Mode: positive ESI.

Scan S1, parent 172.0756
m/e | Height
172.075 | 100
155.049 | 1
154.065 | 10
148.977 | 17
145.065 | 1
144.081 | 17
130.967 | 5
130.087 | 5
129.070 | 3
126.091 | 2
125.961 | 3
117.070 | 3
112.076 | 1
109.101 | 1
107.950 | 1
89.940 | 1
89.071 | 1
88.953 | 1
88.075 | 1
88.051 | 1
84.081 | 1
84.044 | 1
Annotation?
Ion formula C11H10NO+; adduct and structure open. tR 180 s.
Assigned peaks: 84.044 C4H6NO+ loss of C7H4; 117.070 C9H9+ loss of C2HNO; 129.070 C10H9+ loss of HNCO; 144.081 C10H10N+ loss of CO; 145.065 C10H9O+ loss of HCN; 154.065 C11H8N+ loss of H2O; 155.049 C11H7O+ loss of NH3; 172.075 C11H10NO+ (precursor)

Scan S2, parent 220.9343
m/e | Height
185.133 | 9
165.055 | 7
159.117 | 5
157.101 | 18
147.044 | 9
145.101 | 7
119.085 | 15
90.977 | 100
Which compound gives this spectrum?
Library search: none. No formula scored well. tR 291 s.

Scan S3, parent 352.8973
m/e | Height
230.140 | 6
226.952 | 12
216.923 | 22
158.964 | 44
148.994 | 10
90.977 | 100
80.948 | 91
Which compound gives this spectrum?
Likely inorganic or metal-containing ion. tR 355 s.

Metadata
Organism or sample type: Homo sapiens
Acquired on: Q Exactive
Preparation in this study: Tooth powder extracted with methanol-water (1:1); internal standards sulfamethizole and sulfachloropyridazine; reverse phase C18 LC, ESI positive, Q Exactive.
Clinical group: no disease reported
Method: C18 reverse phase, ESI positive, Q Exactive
Extract: methanol-water (1:1)
Material: tooth powder
Data set: phase2 1000 teeth
Tags: Teeth, Stains
Accession: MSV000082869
